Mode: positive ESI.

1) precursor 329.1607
<peak mz="105.033" i="17"/> "C7H5O+"
<peak mz="107.049" i="100"/> "C7H7O+"
<peak mz="115.040" i="14"/> "C5H7O3+"
<peak mz="116.108" i="50"/>
<peak mz="121.066" i="11"/> "C8H9O+"
<peak mz="123.119" i="33"/>
<peak mz="133.101" i="9"/> "C10H13+"
<peak mz="141.093" i="9"/>
<peak mz="144.057" i="12"/> "C10H8O+•"
<peak mz="147.043" i="21"/>
<peak mz="149.060" i="63"/> "C9H9O2+"
<peak mz="149.097" i="31"/> "C10H13O+"
<peak mz="173.061" i="32"/> "C11H9O2+"
<peak mz="175.041" i="27"/>
<peak mz="177.055" i="11"/> "C10H9O3+"
<peak mz="193.097" i="11"/>
<peak mz="215.067" i="12"/>
<peak mz="217.044" i="10"/>
<peak mz="226.179" i="9"/>
<peak mz="272.188" i="9"/>
<peak mz="286.204" i="9"/>
<peak mz="327.084" i="34"/>
What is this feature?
Ion C16H25O7+, likely [M+H]+ of C16H24O7; structure open. Elutes at 2.8 min.
Candidates for C16H24O7 [M+H]+, with the chance of each: 0.33 Rhododendrin, CC(CCc1ccc(O)cc1)OC1OC(CO)C(O)C(O)C1O; 0.27 CC(O)CCc1ccc(OC2OC(CO)C(O)C(O)C2O)cc1; 0.40 none of these

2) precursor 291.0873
<peak mz="100.076" i="4"/>
<peak mz="119.049" i="5"/> "C8H7O+"
<peak mz="123.044" i="57"/> "C7H7O2+"
<peak mz="124.048" i="4"/>
<peak mz="139.040" i="100"/> "C7H7O3+"
<peak mz="140.044" i="6"/>
<peak mz="147.046" i="13"/>
<peak mz="161.060" i="5"/> "C10H9O2+"
<peak mz="165.054" i="17"/> "C9H9O3+"
<peak mz="179.074" i="4"/>
<peak mz="207.067" i="7"/>
<peak mz="291.087" i="9"/> "C15H15O6+ precursor"
Identity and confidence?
The ion is C15H15O6+. This scan alone may not settle the call. Elutes at 2.7 min.
Candidates for C15H14O6 [M+H]+, with the chance of each: 0.23 epicatechin, Oc1cc(O)c2c(c1)OC(c1ccc(O)c(O)c1)C(O)C2; 0.07 3`,4,4`,5,7-Pentahydroxyflavan, Oc1cc(O)c2c(c1)OC(c1ccc(O)c(O)c1)CC2O; 0.70 none of these

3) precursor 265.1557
<peak mz="93.069" i="4"/>
<peak mz="103.055" i="4"/> "C8H7+"
<peak mz="116.071" i="28"/> "C5H10NO2+"
<peak mz="117.073" i="9"/>
<peak mz="120.081" i="100"/> "C8H10N+"
<peak mz="121.084" i="43"/>
<peak mz="122.085" i="4"/>
<peak mz="130.047" i="5"/>
<peak mz="146.054" i="3"/>
<peak mz="149.058" i="5"/>
<peak mz="166.087" i="84"/> "C9H12NO2+ loss of C5H9NO"
<peak mz="167.090" i="15"/>
<peak mz="219.152" i="6"/>
<peak mz="223.102" i="6"/>
<peak mz="263.141" i="5"/>
<peak mz="265.157" i="36"/> "C14H21N2O3+ precursor"
Which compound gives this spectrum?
Ion C14H21N2O3+, likely [M+H]+ of C14H20N2O3; structure open. This scan alone may not settle the call. Elutes at 2.7 min.

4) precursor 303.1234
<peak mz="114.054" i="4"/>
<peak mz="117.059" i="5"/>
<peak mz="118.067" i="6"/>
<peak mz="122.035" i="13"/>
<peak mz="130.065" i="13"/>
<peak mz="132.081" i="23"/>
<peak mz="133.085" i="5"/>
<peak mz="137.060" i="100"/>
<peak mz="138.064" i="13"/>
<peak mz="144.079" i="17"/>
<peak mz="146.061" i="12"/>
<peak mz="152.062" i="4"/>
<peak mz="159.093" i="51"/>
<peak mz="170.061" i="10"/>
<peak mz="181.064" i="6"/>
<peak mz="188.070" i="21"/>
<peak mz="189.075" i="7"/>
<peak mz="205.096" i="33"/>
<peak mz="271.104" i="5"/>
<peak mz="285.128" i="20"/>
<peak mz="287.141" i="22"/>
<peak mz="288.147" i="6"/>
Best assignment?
Tentative composition C17H19O5+. Some main peaks are unassigned, so the spectrum may be mixed. Elutes at 2.7 min.

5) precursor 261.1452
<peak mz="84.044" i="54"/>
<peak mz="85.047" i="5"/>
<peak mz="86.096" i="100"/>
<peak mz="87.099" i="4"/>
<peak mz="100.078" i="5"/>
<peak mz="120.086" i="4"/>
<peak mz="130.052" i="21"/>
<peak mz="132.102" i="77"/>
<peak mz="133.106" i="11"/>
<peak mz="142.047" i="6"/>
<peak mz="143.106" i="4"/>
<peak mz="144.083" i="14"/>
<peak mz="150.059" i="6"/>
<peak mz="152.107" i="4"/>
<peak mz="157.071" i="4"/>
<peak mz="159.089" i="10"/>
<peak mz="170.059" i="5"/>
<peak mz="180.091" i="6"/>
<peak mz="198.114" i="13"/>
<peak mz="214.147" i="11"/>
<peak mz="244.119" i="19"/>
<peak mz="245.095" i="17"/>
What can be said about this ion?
Precursor loses NH3 to 244.119, C5H7NO3 to 132.102. Tentative formulas, best first: C11H21N2O5+ (score 0.92, explains 51%). The first would be C11H20N2O5 as [M+H]+. If C11H21N2O5+: main product ions: 244.119 C11H18NO5+, 198.114 C10H16NO3+, 152.107 C9H14NO+, 143.106 C8H15O2+, 132.102 C6H14NO2+, 86.096 C5H12N+, 84.044 C4H6NO+. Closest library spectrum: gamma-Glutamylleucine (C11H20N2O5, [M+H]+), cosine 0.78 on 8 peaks; too weak to name it. Elutes at 2.6 min.

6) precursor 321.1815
<peak mz="105.070" i="5"/> "C8H9+"
<peak mz="110.094" i="7"/>
<peak mz="116.071" i="4"/> "C5H10NO2+"
<peak mz="117.059" i="3"/>
<peak mz="118.066" i="9"/> "C8H8N+"
<peak mz="119.073" i="13"/> "C8H9N+•"
<peak mz="120.080" i="5"/>
<peak mz="128.108" i="100"/> "C7H14NO+"
<peak mz="129.108" i="8"/>
<peak mz="130.068" i="3"/>
<peak mz="136.062" i="4"/>
<peak mz="143.076" i="4"/>
<peak mz="158.097" i="16"/> "C11H12N+"
<peak mz="176.107" i="75"/> "C11H14NO+"
<peak mz="177.113" i="13"/>
<peak mz="319.165" i="10"/>
<peak mz="321.182" i="8"/> "C17H25N2O4+ precursor"
Annotation?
Ion C17H25N2O4+, likely [M+H]+ of C17H24N2O4; structure open. Elutes at 2.8 min.

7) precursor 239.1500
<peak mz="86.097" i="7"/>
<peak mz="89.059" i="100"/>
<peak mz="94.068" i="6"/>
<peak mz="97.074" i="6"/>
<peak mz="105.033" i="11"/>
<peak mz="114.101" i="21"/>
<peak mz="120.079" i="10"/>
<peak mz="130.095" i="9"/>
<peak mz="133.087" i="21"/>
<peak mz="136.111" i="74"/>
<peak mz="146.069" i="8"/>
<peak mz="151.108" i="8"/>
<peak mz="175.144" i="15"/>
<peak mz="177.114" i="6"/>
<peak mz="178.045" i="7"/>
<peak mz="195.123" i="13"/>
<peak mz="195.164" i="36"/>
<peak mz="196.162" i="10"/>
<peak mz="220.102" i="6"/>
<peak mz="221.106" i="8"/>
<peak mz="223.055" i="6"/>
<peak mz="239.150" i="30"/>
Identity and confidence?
[M+H]+ of C10H22O6; a weak lead is pentaethylene glycol, OCCOCCOCCOCCOCCO or something close to it. Elutes at 2.6 min.

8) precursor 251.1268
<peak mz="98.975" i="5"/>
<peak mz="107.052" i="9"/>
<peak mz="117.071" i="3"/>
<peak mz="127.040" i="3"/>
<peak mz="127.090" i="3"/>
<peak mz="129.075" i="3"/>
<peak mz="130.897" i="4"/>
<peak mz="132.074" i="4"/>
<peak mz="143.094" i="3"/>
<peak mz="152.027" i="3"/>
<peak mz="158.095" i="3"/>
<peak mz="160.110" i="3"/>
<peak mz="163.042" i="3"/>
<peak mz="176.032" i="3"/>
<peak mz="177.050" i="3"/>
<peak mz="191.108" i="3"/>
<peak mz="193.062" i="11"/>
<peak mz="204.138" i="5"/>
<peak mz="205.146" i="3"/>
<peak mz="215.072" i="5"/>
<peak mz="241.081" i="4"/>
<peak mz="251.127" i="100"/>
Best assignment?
Tentative composition C12H20NaO4+. Another ion of the same compound would help confirm this. Elutes at 2.8 min.

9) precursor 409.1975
<peak mz="86.096" i="11"/> "C5H12N+"
<peak mz="91.055" i="17"/> "C7H7+"
<peak mz="105.070" i="11"/> "C8H9+"
<peak mz="116.073" i="14"/>
<peak mz="120.081" i="16"/> "C8H10N+"
<peak mz="130.066" i="9"/> "C9H8N+"
<peak mz="174.093" i="17"/>
<peak mz="185.094" i="9"/>
<peak mz="212.108" i="19"/> "C14H14NO+"
<peak mz="230.120" i="15"/>
<peak mz="248.130" i="68"/> "C14H18NO3+"
<peak mz="263.141" i="30"/>
<peak mz="323.198" i="30"/> "C17H27N2O4+ loss of C3H2O3"
<peak mz="324.198" i="10"/>
<peak mz="355.168" i="65"/>
<peak mz="356.172" i="25"/>
<peak mz="371.222" i="11"/>
<peak mz="373.178" i="100"/> "C20H25N2O5+ loss of 2 H2O"
<peak mz="374.183" i="27"/>
<peak mz="389.232" i="10"/>
<peak mz="391.188" i="45"/> "C20H27N2O6+ loss of H2O"
<peak mz="392.189" i="11"/>
Identity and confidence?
Ion C20H29N2O7+, likely [M+H]+ of C20H28N2O7; structure open. Elutes at 2.8 min.

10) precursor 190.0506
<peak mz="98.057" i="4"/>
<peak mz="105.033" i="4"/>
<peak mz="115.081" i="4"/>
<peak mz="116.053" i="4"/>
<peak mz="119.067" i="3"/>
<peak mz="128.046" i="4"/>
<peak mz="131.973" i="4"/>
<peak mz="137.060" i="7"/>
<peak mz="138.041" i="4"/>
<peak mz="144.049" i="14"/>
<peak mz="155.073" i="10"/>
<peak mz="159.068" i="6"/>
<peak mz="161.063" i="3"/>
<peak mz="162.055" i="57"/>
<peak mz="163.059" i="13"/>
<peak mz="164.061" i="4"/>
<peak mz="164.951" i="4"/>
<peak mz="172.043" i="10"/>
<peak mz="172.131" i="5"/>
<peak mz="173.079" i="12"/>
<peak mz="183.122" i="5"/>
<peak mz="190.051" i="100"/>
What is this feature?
Ion C10H8NO3+, likely [M+H]+ of C10H7NO3; structure open. Elutes at 2.7 min.

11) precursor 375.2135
<peak mz="86.096" i="11"/> "C5H12N+"
<peak mz="116.071" i="12"/> "C5H10NO2+"
<peak mz="126.091" i="8"/> "C7H12NO+"
<peak mz="140.108" i="9"/> "C8H14NO+"
<peak mz="164.108" i="20"/>
<peak mz="166.124" i="16"/>
<peak mz="178.123" i="16"/> "C11H16NO+"
<peak mz="182.119" i="8"/> "C10H16NO2+"
<peak mz="196.135" i="9"/>
<peak mz="200.128" i="24"/> "C10H18NO3+"
<peak mz="214.145" i="60"/> "C11H20NO3+"
<peak mz="215.149" i="9"/>
<peak mz="229.156" i="12"/> "C11H21N2O3+"
<peak mz="321.182" i="73"/> "C17H25N2O4+ loss of 3 H2O"
<peak mz="322.185" i="7"/>
<peak mz="323.198" i="100"/>
<peak mz="324.203" i="16"/>
<peak mz="339.193" i="76"/> "C17H27N2O5+ loss of 2 H2O"
<peak mz="340.195" i="14"/>
<peak mz="341.208" i="13"/>
<peak mz="357.204" i="33"/> "C17H29N2O6+ loss of H2O"
<peak mz="359.220" i="18"/>
Annotation?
Ion C17H31N2O7+, likely [M+H]+ of C17H30N2O7; structure open. Elutes at 2.7 min.

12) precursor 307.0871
<peak mz="93.032" i="10"/> "C4H3N3+•"
<peak mz="96.070" i="6"/>
<peak mz="107.050" i="6"/> "C7H7O+"
<peak mz="116.101" i="6"/>
<peak mz="120.044" i="13"/> "C7H6NO+"
<peak mz="121.066" i="6"/> "C8H9O+"
<peak mz="122.071" i="7"/> "C6H8N3+"
<peak mz="123.080" i="20"/> "C6H9N3+•"
<peak mz="124.086" i="29"/> "C6H10N3+"
<peak mz="132.103" i="6"/>
<peak mz="148.051" i="8"/> "C7H6N3O+"
<peak mz="186.031" i="8"/>
<peak mz="200.149" i="8"/>
<peak mz="204.045" i="14"/> "C6H10N3O3S+"
<peak mz="205.050" i="5"/>
<peak mz="213.121" i="7"/>
<peak mz="241.108" i="14"/> "C13H13N4O+ loss of H2O2S"
<peak mz="270.174" i="6"/>
<peak mz="271.182" i="10"/>
<peak mz="288.093" i="5"/>
<peak mz="288.178" i="9"/>
<peak mz="307.087" i="100"/> "C13H15N4O3S+ precursor"
What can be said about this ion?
Ion C13H15N4O3S+, likely [M+H]+ of C13H14N4O3S; structure open. Elutes at 2.8 min.
Candidates for C13H14N4O3S [M+H]+, with the chance of each: 0.17 formylsulfamethin, Cc1cc(NS(=O)(=O)c2ccc(NC=O)cc2)nc(C)n1; 0.12 Cc1cc(C)nc(NS(=O)(=O)c2ccc(NC=O)cc2)n1; 0.05 C=Nc1ccc(S(=O)(=O)Nc2nc(C)cc(C)n2)cc1O (in silico); 0.04 4-[(4,6-dimethylpyrimidin-2-yl)sulfamoyl]benzamide, Cc1cc(C)nc(NS(=O)(=O)c2ccc(C(N)=O)cc2)n1; 0.62 none of these

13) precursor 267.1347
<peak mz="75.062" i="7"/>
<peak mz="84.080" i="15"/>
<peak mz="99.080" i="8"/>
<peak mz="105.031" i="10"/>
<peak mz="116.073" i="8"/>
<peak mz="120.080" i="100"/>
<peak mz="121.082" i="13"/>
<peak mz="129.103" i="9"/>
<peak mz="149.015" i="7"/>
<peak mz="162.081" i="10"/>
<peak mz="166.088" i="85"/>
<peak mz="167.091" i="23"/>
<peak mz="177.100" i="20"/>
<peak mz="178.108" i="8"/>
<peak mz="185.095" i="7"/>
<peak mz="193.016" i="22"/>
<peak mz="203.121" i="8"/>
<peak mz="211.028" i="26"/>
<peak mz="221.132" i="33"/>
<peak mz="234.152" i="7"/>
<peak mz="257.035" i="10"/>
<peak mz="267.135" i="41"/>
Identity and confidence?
Ion C13H19N2O4+, likely [M+H]+ of C13H18N2O4; structure open. Elutes at 2.5 min.

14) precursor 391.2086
<peak mz="116.070" i="8"/> "C5H10NO2+"
<peak mz="128.110" i="7"/>
<peak mz="194.120" i="6"/>
<peak mz="212.129" i="15"/> "C11H18NO3+"
<peak mz="229.156" i="16"/> "C11H21N2O3+"
<peak mz="230.140" i="62"/> "C11H20NO4+"
<peak mz="231.141" i="8"/>
<peak mz="231.172" i="20"/>
<peak mz="232.103" i="6"/>
<peak mz="242.103" i="8"/> "C11H16NO5+"
<peak mz="248.151" i="8"/>
<peak mz="307.165" i="39"/> "C16H23N2O4+ loss of CH8O4"
<peak mz="308.164" i="6"/>
<peak mz="309.184" i="16"/>
<peak mz="339.138" i="9"/>
<peak mz="355.189" i="100"/> "C17H27N2O6+ loss of 2 H2O"
<peak mz="356.189" i="15"/>
<peak mz="357.151" i="7"/>
<peak mz="357.203" i="7"/>
<peak mz="373.199" i="23"/> "C17H29N2O7+ loss of H2O"
<peak mz="374.199" i="6"/>
<peak mz="391.207" i="22"/> "C17H31N2O8+ precursor"
What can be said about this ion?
Ion C17H31N2O8+, likely [M+H]+ of C17H30N2O8; structure open. Likely class: Carboxylic acids and derivatives. Elutes at 2.6 min.
Candidates for C17H30N2O8 [M+H]+, with the chance of each: 0.17 CC(C)CC(NCC(=O)C(O)C(O)C(O)CO)C(=O)N1CCCC1C(=O)O (in silico); 0.03 CCC(C)C(NCC(=O)C(O)C(O)C(O)CO)C(=O)N1CCCC1C(=O)O (in silico); 0.80 none of these

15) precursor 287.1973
<peak mz="86.060" i="17"/> "C4H8NO+"
<peak mz="86.096" i="9"/> "C5H12N+"
<peak mz="95.052" i="5"/>
<peak mz="98.100" i="4"/>
<peak mz="110.097" i="12"/> "C7H12N+"
<peak mz="116.071" i="23"/> "C5H10NO2+"
<peak mz="123.042" i="9"/>
<peak mz="126.052" i="5"/>
<peak mz="128.107" i="77"/> "C7H14NO+"
<peak mz="129.103" i="15"/> "C6H13N2O+"
<peak mz="142.123" i="100"/> "C8H16NO+"
<peak mz="143.127" i="13"/>
<peak mz="157.092" i="7"/>
<peak mz="169.105" i="7"/>
<peak mz="202.108" i="6"/> "C9H16NO4+ loss of C5H11N"
<peak mz="226.056" i="4"/>
<peak mz="229.081" i="4"/>
<peak mz="258.151" i="6"/>
<peak mz="268.161" i="5"/>
<peak mz="285.164" i="4"/>
<peak mz="285.219" i="5"/>
<peak mz="287.196" i="10"/> "C14H27N2O4+ precursor"
Annotation?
Ion C14H27N2O4+, likely [M+H]+ of C14H26N2O4; structure open. Elutes at 2.7 min.

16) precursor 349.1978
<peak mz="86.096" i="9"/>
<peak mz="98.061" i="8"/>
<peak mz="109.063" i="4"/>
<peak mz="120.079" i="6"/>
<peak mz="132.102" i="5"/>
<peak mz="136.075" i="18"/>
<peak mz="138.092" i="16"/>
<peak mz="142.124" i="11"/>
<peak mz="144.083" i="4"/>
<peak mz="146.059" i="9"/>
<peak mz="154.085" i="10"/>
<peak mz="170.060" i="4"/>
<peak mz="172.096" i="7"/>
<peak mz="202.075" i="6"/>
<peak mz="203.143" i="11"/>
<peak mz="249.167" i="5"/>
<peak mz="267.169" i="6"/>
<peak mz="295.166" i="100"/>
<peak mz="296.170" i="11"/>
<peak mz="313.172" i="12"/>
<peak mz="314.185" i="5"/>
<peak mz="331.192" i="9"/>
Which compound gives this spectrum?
Precursor loses 3 H2O to 295.166. Small ions: 138.092 C8H12NO+. Tentative formulas, best first: C15H29N2O7+ (score 0.09, explains 49%). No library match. Elutes at 2.7 min.

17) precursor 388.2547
<peak mz="86.096" i="28"/>
<peak mz="89.060" i="40"/> "C4H9O2+"
<peak mz="95.086" i="55"/> "C7H11+"
<peak mz="123.082" i="44"/>
<peak mz="133.087" i="53"/> "C6H13O3+"
<peak mz="140.105" i="15"/>
<peak mz="149.097" i="26"/> "C10H13O+"
<peak mz="156.101" i="27"/>
<peak mz="174.111" i="20"/>
<peak mz="177.114" i="41"/>
<peak mz="178.120" i="29"/>
<peak mz="180.141" i="22"/>
<peak mz="189.130" i="22"/>
<peak mz="196.133" i="16"/> "C11H18NO2+"
<peak mz="207.139" i="64"/> "C13H19O2+"
<peak mz="214.147" i="45"/>
<peak mz="245.186" i="23"/>
<peak mz="337.214" i="100"/>
<peak mz="338.218" i="17"/>
<peak mz="355.221" i="40"/>
<peak mz="371.229" i="37"/> "C16H35O9+ loss of NH3"
<peak mz="373.231" i="22"/>
What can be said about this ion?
Tentative composition C16H38NO9+. Elutes at 2.8 min.

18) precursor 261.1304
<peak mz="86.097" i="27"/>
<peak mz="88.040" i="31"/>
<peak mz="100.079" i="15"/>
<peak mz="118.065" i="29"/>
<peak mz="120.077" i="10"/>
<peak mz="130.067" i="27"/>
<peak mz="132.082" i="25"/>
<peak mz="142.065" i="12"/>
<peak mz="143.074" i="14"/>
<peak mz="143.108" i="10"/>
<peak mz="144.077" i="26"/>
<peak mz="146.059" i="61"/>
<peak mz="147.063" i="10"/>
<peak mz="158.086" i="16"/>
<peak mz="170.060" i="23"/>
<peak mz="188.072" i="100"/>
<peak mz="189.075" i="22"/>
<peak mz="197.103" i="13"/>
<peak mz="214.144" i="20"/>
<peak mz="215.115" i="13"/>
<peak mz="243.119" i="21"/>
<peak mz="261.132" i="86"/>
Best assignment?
Precursor loses H2O to 243.119. Small ions: 144.077 C5H10N3O2+, 118.065 C8H8N+, 86.097 C5H12N+. Formula: undetermined. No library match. Elutes at 2.6 min.

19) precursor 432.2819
<peak mz="85.030" i="3"/>
<peak mz="86.095" i="5"/>
<peak mz="87.044" i="4"/> "C4H7O2+"
<peak mz="89.060" i="88"/> "C4H9O2+ from *CCOCCO"
<peak mz="131.072" i="3"/>
<peak mz="133.087" i="100"/> "C6H13O3+ from *CCOCCOCCO"
<peak mz="134.089" i="6"/>
<peak mz="159.092" i="4"/>
<peak mz="177.113" i="47"/> "C8H17O4+ from *CCOCCOCCOCCO"
<peak mz="221.141" i="11"/> "C13H19NO2+•"
<peak mz="245.188" i="4"/>
<peak mz="265.168" i="6"/>
<peak mz="327.202" i="4"/>
<peak mz="371.228" i="6"/> "C16H35O9+ from *OCCOCCOCCOCCOCCOCCOCCOCCO"
<peak mz="415.256" i="59"/> "C18H39O10+ loss of NH3"
<peak mz="416.261" i="4"/>
<peak mz="430.284" i="4"/>
Which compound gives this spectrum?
Likely Nonaethylene glycol, OCCOCCOCCOCCOCCOCCOCCOCCOCCO (C18H38O10, [M+NH4]+). Elutes at 2.8 min.
Candidates for C18H38O10 [M+NH4]+, with the chance of each: 0.86 Nonaethylene glycol, OCCOCCOCCOCCOCCOCCOCCOCCOCCO; 0.14 none of these

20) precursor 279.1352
<peak mz="86.096" i="5"/> "C5H12N+"
<peak mz="88.039" i="4"/>
<peak mz="91.054" i="8"/> "C7H7+"
<peak mz="116.071" i="100"/> "C5H10NO2+"
<peak mz="117.074" i="3"/>
<peak mz="119.049" i="9"/> "C8H7O+"
<peak mz="136.076" i="97"/> "C8H10NO+"
<peak mz="137.080" i="7"/>
<peak mz="145.073" i="4"/>
<peak mz="147.043" i="4"/>
<peak mz="158.096" i="3"/>
<peak mz="176.108" i="9"/> "C11H14NO+"
<peak mz="177.111" i="3"/>
<peak mz="214.145" i="15"/>
<peak mz="215.147" i="4"/>
<peak mz="232.157" i="5"/>
<peak mz="242.140" i="12"/>
<peak mz="260.151" i="42"/>
<peak mz="261.155" i="4"/>
<peak mz="262.108" i="4"/> "C14H16NO4+ loss of NH3"
<peak mz="279.135" i="28"/>
Best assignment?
[M+H]+ of C14H18N2O4; probably tyrosyl-proline, NC(Cc1ccc(O)cc1)C(=O)N1CCCC1C(=O)O or a near isomer. Elutes at 2.6 min.
Candidates for C14H18N2O4 [M+H]+, with the chance of each: 0.75 tyrosyl-proline, NC(Cc1ccc(O)cc1)C(=O)N1CCCC1C(=O)O; 0.25 none of these

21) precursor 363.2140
<peak mz="86.095" i="11"/>
<peak mz="116.070" i="13"/> "C5H10NO2+"
<peak mz="126.092" i="19"/> "C7H12NO+"
<peak mz="130.064" i="9"/>
<peak mz="142.087" i="8"/> "C7H12NO2+"
<peak mz="145.072" i="9"/>
<peak mz="159.096" i="13"/>
<peak mz="164.108" i="51"/> "C10H14NO+"
<peak mz="166.122" i="13"/> "C10H16NO+"
<peak mz="182.118" i="13"/> "C10H16NO2+"
<peak mz="200.129" i="79"/> "C10H18NO3+"
<peak mz="201.133" i="11"/>
<peak mz="217.158" i="11"/>
<peak mz="307.165" i="52"/>
<peak mz="309.182" i="100"/> "C16H25N2O4+ loss of 3 H2O"
<peak mz="310.182" i="26"/>
<peak mz="325.177" i="49"/>
<peak mz="326.182" i="9"/>
<peak mz="327.192" i="24"/> "C16H27N2O5+ loss of 2 H2O"
<peak mz="343.188" i="27"/>
<peak mz="344.191" i="8"/>
<peak mz="345.206" i="22"/>
What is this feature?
Ion C16H31N2O7+, likely [M+H]+ of C16H30N2O7; structure open. Elutes at 2.6 min.

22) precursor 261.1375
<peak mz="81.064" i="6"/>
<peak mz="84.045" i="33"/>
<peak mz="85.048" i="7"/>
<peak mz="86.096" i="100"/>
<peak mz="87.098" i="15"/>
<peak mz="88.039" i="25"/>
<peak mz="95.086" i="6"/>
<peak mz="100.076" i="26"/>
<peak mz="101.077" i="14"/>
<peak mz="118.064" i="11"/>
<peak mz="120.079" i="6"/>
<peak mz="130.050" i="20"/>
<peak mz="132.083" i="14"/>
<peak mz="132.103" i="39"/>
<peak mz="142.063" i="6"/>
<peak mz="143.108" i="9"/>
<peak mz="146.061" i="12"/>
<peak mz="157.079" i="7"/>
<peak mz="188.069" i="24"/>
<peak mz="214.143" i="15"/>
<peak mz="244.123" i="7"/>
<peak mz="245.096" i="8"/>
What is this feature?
Small ions: 132.103 C6H14NO2+, 95.086 C7H11+, 88.039 C3H6NO2+, 86.096 C5H12N+, 84.045 C4H6NO+. Formula: undetermined. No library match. Elutes at 2.6 min.

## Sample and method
Sample origin: Homo sapiens
MS platform: maXis
Preparation in this study: Stool extracted with ethanol/methanol, injected in 50% MeOH, C18 reversed-phase UHPLC, Bruker maXis Impact, positive-mode LC-MS/MS.
Material: stool
Extract: ethanol extraction
Clinical group: rotavirus vaccine responder
Recent antibiotic use: <6 months
Study: CMI - UVA Fecal Metabolomics 10.11.2018
